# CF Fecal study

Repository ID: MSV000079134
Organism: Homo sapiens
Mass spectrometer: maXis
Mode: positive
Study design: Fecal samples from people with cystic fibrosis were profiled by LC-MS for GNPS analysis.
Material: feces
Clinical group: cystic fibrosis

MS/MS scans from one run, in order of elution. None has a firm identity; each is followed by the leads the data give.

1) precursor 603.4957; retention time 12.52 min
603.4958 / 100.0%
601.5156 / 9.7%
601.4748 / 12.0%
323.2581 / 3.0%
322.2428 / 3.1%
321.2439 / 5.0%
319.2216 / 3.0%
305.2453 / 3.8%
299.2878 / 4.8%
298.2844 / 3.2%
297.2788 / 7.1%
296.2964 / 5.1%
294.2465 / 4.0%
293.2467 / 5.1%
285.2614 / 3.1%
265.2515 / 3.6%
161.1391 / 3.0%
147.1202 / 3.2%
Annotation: Composition C36H68NaO5+; not identified further. Another ion of the same compound would help confirm this.

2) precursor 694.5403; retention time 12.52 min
694.5427 / 8.8% C44H72NO5+ precursor
692.4742 / 4.5%
691.4559 / 6.1%
416.3077 / 6.6%
415.3026 / 34.4%
414.3006 / 100.0% C26H40NO3+
413.2947 / 4.6%
340.2687 / 6.4%
339.2698 / 14.4% C24H35O+
337.2676 / 5.2%
322.2632 / 5.3%
321.2574 / 9.8% C24H33+
257.1850 / 5.1%
243.2070 / 3.9%
238.1422 / 4.9% C13H20NO3+
229.1581 / 6.0% C16H21O+
213.1658 / 4.1%
203.1391 / 3.6%
202.1631 / 6.0%
201.1622 / 11.8% C15H21+
200.1200 / 3.6%
199.1469 / 7.3% C15H19+
175.1462 / 9.0%
173.1307 / 6.7%
163.1115 / 4.0% C11H15O+
161.1350 / 5.9%
160.1160 / 4.9%
159.0823 / 3.6%
158.0793 / 4.5%
149.1301 / 7.4%
145.1017 / 4.0%
143.0830 / 4.2%
133.0999 / 7.8% C10H13+
109.0990 / 3.6%
107.0866 / 4.9% C8H11+
101.0708 / 12.5%
Annotation: Tentatively CCCCCC=CCC=CCCCCCCCC(=O)OC1CCC2(C)C(CCC3C2CC(O)C2(C)C(C(C)CCC(=O)NCC(=O)O)CCC32)C1 or a related isomer (C44H73NO6, [M+H-H2O]+).
Candidates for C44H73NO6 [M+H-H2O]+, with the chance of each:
CCCCCC=CCC=CCCCCCCCC(=O)OC1CCC2(C)C(CCC3C2CC(O)C2(C)C(C(C)CCC(=O)NCC(=O)O)CCC32)C1, p=0.53
none of these, p=0.47

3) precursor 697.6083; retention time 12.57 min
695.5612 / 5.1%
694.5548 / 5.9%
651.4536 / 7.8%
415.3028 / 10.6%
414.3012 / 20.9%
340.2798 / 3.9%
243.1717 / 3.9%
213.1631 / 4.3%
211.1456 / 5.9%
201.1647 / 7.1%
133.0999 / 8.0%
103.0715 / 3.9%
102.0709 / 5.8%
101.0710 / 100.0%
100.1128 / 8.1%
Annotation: By mass alone: 101.0710 C4H9N2O+, 100.1128 C6H14N+.

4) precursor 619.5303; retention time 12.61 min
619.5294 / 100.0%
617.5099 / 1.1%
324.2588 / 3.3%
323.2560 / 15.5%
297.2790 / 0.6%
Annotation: Ion formula probably C37H72NaO5+.

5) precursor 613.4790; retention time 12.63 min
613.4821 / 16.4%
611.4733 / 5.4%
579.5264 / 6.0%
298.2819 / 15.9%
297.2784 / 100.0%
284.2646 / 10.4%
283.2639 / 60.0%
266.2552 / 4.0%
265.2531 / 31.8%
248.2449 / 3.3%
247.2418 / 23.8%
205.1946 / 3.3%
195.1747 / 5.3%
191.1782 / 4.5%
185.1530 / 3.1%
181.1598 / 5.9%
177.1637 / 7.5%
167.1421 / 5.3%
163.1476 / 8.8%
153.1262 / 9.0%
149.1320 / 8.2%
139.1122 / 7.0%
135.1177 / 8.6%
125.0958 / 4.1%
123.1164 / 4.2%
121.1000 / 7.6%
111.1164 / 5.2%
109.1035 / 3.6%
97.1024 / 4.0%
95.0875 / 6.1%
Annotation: Ranked ion formulas (unconfirmed): C34H65N2O7+ 0.22; C39H65O5+ 0.15. By mass alone: 163.1476 C12H19+, 149.1320 C11H17+, 139.1122 C9H15O+, 135.1177 C10H15+, 111.1164 C8H15+.

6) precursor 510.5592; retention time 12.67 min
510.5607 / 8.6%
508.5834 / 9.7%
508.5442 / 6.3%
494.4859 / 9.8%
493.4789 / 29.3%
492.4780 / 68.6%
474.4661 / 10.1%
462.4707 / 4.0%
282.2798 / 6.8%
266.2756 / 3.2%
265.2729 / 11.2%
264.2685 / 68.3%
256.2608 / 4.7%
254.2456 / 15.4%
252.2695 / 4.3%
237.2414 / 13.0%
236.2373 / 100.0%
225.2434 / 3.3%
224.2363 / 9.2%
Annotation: Ion formula probably C34H72NO+. This scan alone may not settle the call.

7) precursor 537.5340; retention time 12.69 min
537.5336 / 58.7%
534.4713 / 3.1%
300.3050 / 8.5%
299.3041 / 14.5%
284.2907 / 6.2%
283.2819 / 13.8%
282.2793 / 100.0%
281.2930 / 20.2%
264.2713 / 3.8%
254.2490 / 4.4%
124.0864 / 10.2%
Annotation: Ranked ion formulas (unconfirmed): C34H69N2O2+ 0.48.

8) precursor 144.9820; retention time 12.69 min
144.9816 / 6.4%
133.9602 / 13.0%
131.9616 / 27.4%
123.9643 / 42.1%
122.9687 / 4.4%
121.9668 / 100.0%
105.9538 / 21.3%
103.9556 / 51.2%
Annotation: Likely inorganic or metal-containing ion.
